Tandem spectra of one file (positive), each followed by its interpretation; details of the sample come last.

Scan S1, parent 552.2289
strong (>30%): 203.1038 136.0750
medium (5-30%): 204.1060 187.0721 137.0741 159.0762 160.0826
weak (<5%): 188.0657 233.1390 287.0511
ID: [M+H]+ of C24H33N5O10; a weak lead is CC(NC(=O)C(N)CC(=O)O)C(=O)NC(Cc1ccc(O)cc1)C(=O)N1CCCC1C(=O)NC(CO)C(=O)O or something close to it. Likely class: Polypeptides. Confidence 0.53. RT 83 s.
Possible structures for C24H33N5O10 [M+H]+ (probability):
  0.53 CC(NC(=O)C(N)CC(=O)O)C(=O)NC(Cc1ccc(O)cc1)C(=O)N1CCCC1C(=O)NC(CO)C(=O)O
  0.47 none of these
Fragment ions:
  136.0750: C8H10NO+
  159.0762: C6H11N2O3+
  187.0721: C7H11N2O4+
  188.0657: C6H10N3O4+
  203.1038: C8H15N2O4+

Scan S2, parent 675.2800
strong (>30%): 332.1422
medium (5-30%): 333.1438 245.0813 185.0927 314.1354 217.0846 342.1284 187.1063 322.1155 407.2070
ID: C27H43N6O14+; most likely C27H42N6O14 as [M+H]+. No structure assigned. A better scan would help confirm this. Confidence 0.81. RT 110 s.
Fragment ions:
  185.0927: C8H13N2O3+

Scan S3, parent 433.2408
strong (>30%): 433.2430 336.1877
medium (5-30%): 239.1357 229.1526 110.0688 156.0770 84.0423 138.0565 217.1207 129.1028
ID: [M+Na]+ of C20H34N4O5; a weak lead is CC(C)C(N)C(=O)NC(C(=O)N1CCCC1C(=O)N1CCCC1C(=O)O)C(C)C or something close to it. This ion alone may not settle the call. Confidence 0.67. RT 121 s.
Fragment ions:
  84.0423: C2H7NNaO+
  110.0688: C3H9N3Na+
  129.1028: C6H13N2O+
  138.0565: C7H8NO2+
  433.2430: C20H34N4NaO5+ precursor

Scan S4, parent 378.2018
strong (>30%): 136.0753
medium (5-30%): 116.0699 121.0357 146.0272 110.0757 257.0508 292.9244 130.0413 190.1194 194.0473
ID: Tentative composition C19H28N3O5+. Confidence 0.65. RT 122 s.
Possible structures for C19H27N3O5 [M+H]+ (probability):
  0.12 Val-Tyr-Pro, CC(C)C(N)C(=O)NC(Cc1ccc(O)cc1)C(=O)N1CCCC1C(=O)O
  0.09 Tyr-Val-Pro, CC(C)C(NC(=O)C(N)Cc1ccc(O)cc1)C(=O)N1CCCC1C(=O)O
  0.79 none of these
Fragment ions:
  116.0699: C5H10NO2+
  136.0753: C8H10NO+
  190.1194: C7H16N3O3+

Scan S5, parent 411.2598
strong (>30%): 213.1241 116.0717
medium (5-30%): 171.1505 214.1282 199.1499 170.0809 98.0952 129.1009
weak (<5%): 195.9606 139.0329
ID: Likely CC(C)C(N)C(=O)NC(C(=O)N1CCCC1C(=O)N1CCCC1C(=O)O)C(C)C or a close isomer (C20H34N4O5, [M+H]+). Likely class: Polypeptides. Confidence 0.75. RT 123 s.
Possible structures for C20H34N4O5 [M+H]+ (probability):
  0.75 CC(C)C(N)C(=O)NC(C(=O)N1CCCC1C(=O)N1CCCC1C(=O)O)C(C)C
  0.25 none of these
Fragment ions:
  98.0952: C6H12N+
  116.0717: C5H10NO2+
  129.1009: C6H13N2O+
  170.0809: C8H12NO3+
  171.1505: C9H19N2O+
  199.1499: C15H19+
  213.1241: C10H17N2O3+

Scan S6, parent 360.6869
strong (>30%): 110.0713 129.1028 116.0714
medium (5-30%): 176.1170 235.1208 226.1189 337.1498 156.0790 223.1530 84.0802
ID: Small ions: 116.0714 C5H10NO2+, 84.0802 C5H10N+. RT 134 s.

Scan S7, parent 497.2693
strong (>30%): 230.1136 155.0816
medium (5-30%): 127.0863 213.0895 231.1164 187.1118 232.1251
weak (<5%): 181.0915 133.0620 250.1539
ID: [M+H]+ of C22H36N6O7; a weak lead is CCC(C)C(NC(=O)C1CCCN1C(=O)CN)C(=O)N1CCCC1C(=O)NC(CC(N)=O)C(=O)O or something close to it. Confidence 0.52. RT 140 s.
Possible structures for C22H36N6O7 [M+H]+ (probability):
  0.30 CCC(C)C(NC(=O)C1CCCN1C(=O)CN)C(=O)N1CCCC1C(=O)NC(CC(N)=O)C(=O)O
  0.10 CC(C)CC(NC(=O)C1CCCN1C(=O)CN)C(=O)N1CCCC1C(=O)NC(CC(N)=O)C(=O)O (in silico)
  0.60 none of these
Fragment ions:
  127.0863: C6H11N2O+
  133.0620: C4H9N2O3+
  155.0816: C7H11N2O2+
  181.0915: C4H13N4O4+
  187.1118: C13H15O+
  230.1136: C9H16N3O4+
  250.1539: C13H20N3O2+

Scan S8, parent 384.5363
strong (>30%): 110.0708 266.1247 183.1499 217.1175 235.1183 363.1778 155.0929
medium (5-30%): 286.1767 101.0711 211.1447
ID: Small ions: 101.0711 C4H9N2O+. RT 143 s.

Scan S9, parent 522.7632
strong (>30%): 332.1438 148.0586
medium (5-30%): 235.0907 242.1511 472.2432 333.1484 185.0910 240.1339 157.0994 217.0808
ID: Unassigned. RT 147 s.

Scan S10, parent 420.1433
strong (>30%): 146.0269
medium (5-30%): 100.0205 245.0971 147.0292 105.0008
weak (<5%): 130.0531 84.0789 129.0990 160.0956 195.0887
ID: C16H26N3O8S+; most likely C16H25N3O8S as [M+H]+. No structure assigned. Confidence 0.76. RT 147 s.
Fragment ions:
  84.0789: C5H10N+
  100.0205: C4H6NS+
  105.0008: C3H5O2S+
  146.0269: C5H8NO2S+

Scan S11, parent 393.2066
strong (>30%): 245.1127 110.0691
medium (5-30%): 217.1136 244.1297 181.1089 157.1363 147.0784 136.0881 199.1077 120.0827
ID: Not annotated. RT 150 s.

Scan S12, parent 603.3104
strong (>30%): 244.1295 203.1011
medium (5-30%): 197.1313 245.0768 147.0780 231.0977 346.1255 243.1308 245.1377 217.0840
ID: Likely CC(C)C(N)C(=O)N1CCCC1C(=O)NC(Cc1ccc(O)cc1)C(=O)N1CCCC1C(=O)NC(CCC(N)=O)C(=O)O or a close isomer (C29H42N6O8, [M+H]+). Confidence 0.72. RT 151 s.
Possible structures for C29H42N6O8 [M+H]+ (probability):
  0.72 CC(C)C(N)C(=O)N1CCCC1C(=O)NC(Cc1ccc(O)cc1)C(=O)N1CCCC1C(=O)NC(CCC(N)=O)C(=O)O
  0.28 none of these
Fragment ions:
  147.0780: C5H11N2O3+
  197.1313: C15H17+
  243.1308: C6H19N4O6+
  244.1295: C10H18N3O4+

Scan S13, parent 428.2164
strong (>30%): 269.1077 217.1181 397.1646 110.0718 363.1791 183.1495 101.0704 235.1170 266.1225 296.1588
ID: Small ions: 101.0704 C4H9N2O+. RT 155 s.

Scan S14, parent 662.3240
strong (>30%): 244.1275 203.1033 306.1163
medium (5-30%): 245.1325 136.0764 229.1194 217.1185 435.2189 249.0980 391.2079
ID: C29H44N9O9+; most likely C29H43N9O9 as [M+H]+. No structure assigned. A better scan would help confirm this. Confidence 0.72. RT 156 s.
Fragment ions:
  136.0764: C8H10NO+

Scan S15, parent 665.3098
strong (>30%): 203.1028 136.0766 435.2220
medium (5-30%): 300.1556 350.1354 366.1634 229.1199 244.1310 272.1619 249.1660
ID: C30H45N6O11+; most likely C30H44N6O11 as [M+H]+. No structure assigned. Confidence 0.76. RT 158 s.
Fragment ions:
  136.0766: C8H10NO+
  300.1556: C13H22N3O5+

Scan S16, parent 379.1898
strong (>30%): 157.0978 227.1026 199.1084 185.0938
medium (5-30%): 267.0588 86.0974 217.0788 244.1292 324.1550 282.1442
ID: Small ions: 86.0974 C5H12N+. Possible markers: 86.0974 (leucine or isoleucine immonium). RT 159 s.

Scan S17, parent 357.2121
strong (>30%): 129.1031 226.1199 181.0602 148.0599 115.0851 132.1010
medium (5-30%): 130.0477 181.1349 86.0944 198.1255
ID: Tentative composition C16H29N4O5+. Confidence 0.81. RT 160 s.
Fragment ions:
  115.0851: C5H11N2O+
  129.1031: C6H13N2O+
  132.1010: C6H14NO2+
  148.0599: C5H10NO4+
  181.0602: C8H9N2O3+
  181.1349: C10H17N2O+

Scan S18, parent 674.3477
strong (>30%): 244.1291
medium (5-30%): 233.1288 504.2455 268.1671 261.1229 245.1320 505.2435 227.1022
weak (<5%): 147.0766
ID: [M+H]+ of C32H47N7O9; a weak lead is CC(N)C(=O)NC(C(=O)N1CCCC1C(=O)NC(Cc1ccc(O)cc1)C(=O)N1CCCC1C(=O)NC(CCC(N)=O)C(=O)O)C(C)C or something close to it. Confidence 0.50. RT 161 s.
Possible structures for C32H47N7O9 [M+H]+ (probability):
  0.50 CC(N)C(=O)NC(C(=O)N1CCCC1C(=O)NC(Cc1ccc(O)cc1)C(=O)N1CCCC1C(=O)NC(CCC(N)=O)C(=O)O)C(C)C
  0.50 none of these
Fragment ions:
  147.0766: C5H11N2O3+
  233.1288: C13H17N2O2+
  261.1229: C14H17N2O3+

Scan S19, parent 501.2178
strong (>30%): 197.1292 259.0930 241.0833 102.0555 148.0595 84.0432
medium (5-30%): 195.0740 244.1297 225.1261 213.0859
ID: C21H33N4O10+; most likely C21H32N4O10 as [M+H]+. No structure assigned. Confidence 0.85. RT 163 s.
Possible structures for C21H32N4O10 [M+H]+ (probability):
  0.08 CC(C)CC(NC(=O)C1CCC(=O)N1)C(=O)NC(CCC(=O)O)C(=O)NC(CCC(=O)O)C(=O)O (in silico)
  0.07 CCC(C)C(NC(=O)C1CCC(=O)N1)C(=O)NC(CCC(=O)O)C(=O)NC(CCC(=O)O)C(=O)O (in silico)
  0.85 none of these
Fragment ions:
  102.0555: C4H8NO2+
  148.0595: C5H10NO4+
  197.1292: C10H17N2O2+
  213.0859: C9H13N2O4+
  225.1261: C16H17O+
  244.1297: C10H18N3O4+
  259.0930: C10H15N2O6+

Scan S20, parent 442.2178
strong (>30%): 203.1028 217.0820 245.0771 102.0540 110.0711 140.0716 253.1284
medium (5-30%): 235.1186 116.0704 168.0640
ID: Small ions: 116.0704 C5H10NO2+, 102.0540 C4H8NO2+. Candidate ion formulas, none certain: C20H32N3O8+, score 0.11; C24H32N3O3S+, score 0.09. RT 164 s.

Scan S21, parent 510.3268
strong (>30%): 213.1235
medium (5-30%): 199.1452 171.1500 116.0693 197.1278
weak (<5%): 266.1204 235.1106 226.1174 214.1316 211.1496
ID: Likely CC(C)C(N)C(=O)NC(C(=O)NC(C(=O)N1CCCC1C(=O)N1CCCC1C(=O)O)C(C)C)C(C)C or a close isomer (C25H43N5O6, [M+H]+). Likely class: Polypeptides. Confidence 0.74. RT 164 s.
Possible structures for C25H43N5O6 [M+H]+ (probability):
  0.74 CC(C)C(N)C(=O)NC(C(=O)NC(C(=O)N1CCCC1C(=O)N1CCCC1C(=O)O)C(C)C)C(C)C
  0.26 none of these
Fragment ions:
  171.1500: C9H19N2O+
  197.1278: C10H17N2O2+
  199.1452: C10H19N2O2+
  213.1235: C10H17N2O3+
  266.1204: C17H16NO2+

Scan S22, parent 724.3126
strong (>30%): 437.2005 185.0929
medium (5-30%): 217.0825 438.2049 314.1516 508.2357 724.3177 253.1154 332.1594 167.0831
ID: C31H46N7O13+; most likely C31H45N7O13 as [M+H]+. No structure assigned. Likely class: Polypeptides. Confidence 0.89. RT 167 s.
Possible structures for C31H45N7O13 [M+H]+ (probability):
  0.16 CC(NC(=O)C(CCC(=O)O)NC(=O)C(N)CO)C(=O)N1CCCC1C(=O)NC(CO)C(=O)NC(Cc1ccccc1)C(=O)NC(CO)C(=O)O (in silico)
  0.04 CC(NC(=O)C(CO)NC(=O)C(N)CCC(=O)O)C(=O)N1CCCC1C(=O)NC(CO)C(=O)NC(Cc1ccccc1)C(=O)NC(CO)C(=O)O (in silico)
  0.80 none of these
Fragment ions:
  167.0831: C8H11N2O2+
  185.0929: C8H13N2O3+
  724.3177: C31H46N7O13+ precursor

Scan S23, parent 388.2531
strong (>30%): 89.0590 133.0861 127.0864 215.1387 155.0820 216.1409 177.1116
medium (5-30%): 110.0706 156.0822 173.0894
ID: Small ions: 89.0590 C4H9O2+. Possible markers: 89.0590 (polyethylene glycol unit). RT 168 s.

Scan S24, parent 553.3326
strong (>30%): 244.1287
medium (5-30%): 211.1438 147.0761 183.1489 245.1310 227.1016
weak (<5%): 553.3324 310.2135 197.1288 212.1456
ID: [M+H]+ of C26H44N6O7; a weak lead is CC(C)CC(N)C(=O)N1CCCC1C(=O)NC(C(=O)N1CCCC1C(=O)NC(CCC(N)=O)C(=O)O)C(C)C or something close to it. Confidence 0.54. RT 168 s.
Possible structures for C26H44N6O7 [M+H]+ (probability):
  0.54 CC(C)CC(N)C(=O)N1CCCC1C(=O)NC(C(=O)N1CCCC1C(=O)NC(CCC(N)=O)C(=O)O)C(C)C
  0.07 CCC(C)C(N)C(=O)N1CCCC1C(=O)NC(C(=O)N1CCCC1C(=O)NC(CCC(N)=O)C(=O)O)C(C)C (in silico)
  0.39 none of these
Fragment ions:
  147.0761: C5H11N2O3+
  183.1489: C10H19N2O+
  211.1438: C11H19N2O2+
  244.1287: C10H18N3O4+
  553.3324: C26H45N6O7+ precursor

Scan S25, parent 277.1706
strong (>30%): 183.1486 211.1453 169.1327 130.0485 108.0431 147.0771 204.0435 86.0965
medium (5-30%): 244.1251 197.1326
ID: Small ions: 86.0965 C5H12N+. Possible markers: 86.0965 (leucine or isoleucine immonium). RT 171 s.

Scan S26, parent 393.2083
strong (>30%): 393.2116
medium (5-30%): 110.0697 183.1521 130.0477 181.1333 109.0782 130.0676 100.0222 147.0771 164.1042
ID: Not annotated. RT 171 s.

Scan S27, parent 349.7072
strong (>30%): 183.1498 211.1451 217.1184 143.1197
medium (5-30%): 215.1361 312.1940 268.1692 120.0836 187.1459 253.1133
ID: Small ions: 143.1197 C7H15N2O+. RT 171 s.

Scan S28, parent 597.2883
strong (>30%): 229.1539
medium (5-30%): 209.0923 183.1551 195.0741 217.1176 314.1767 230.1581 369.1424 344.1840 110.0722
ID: C26H41N6O10+; most likely C26H40N6O10 as [M+H]+. No structure assigned. A better scan would help confirm this. Confidence 0.89. RT 171 s.
Possible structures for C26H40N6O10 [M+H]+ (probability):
  0.10 CCC(C)C(NC(=O)C1CCCN1C(=O)C(CCC(N)=O)NC(=O)C(CCC(=O)O)NC(=O)C1CCC(=O)N1)C(=O)O (in silico)
  0.90 none of these
Fragment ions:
  110.0722: C5H8N3+
  209.0923: C10H13N2O3+
  229.1539: C11H21N2O3+
  314.1767: C19H24NO3+
  369.1424: C15H21N4O7+

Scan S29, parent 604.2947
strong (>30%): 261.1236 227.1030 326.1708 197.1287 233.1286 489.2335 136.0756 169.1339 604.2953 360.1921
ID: Likely beta-casochemotide-1, CC(C)C(NC(=O)C1CCCN1C(=O)C(N)Cc1ccc(O)cc1)C(=O)NC(CCC(=O)O)C(=O)N1CCCC1C(=O)O or a close isomer (C29H41N5O9, [M+H]+). Likely class: Polypeptides. Confidence 0.74. RT 172 s.
Possible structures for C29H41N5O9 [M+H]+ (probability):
  0.74 beta-casochemotide-1, CC(C)C(NC(=O)C1CCCN1C(=O)C(N)Cc1ccc(O)cc1)C(=O)NC(CCC(=O)O)C(=O)N1CCCC1C(=O)O
  0.26 none of these
Fragment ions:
  136.0756: C8H10NO+
  169.1339: C9H17N2O+
  197.1287: C10H17N2O2+
  227.1030: C10H15N2O4+
  233.1286: C13H17N2O2+
  261.1236: C14H17N2O3+
  326.1708: C15H24N3O5+
  489.2335: C24H33N4O7+
  604.2953: C29H42N5O9+ precursor

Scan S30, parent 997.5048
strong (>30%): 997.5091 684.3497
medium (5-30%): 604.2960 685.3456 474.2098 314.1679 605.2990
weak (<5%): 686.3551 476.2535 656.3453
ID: Tentative composition C46H69N12O13+. Confidence 0.58. RT 172 s.

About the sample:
MS platform: maXis
Time: 1 h
Setting: bioreactor
Treatment: Tyrosocholic acid
Project: Bile Acid Bioreactor Samples
Tags: Bile Acids
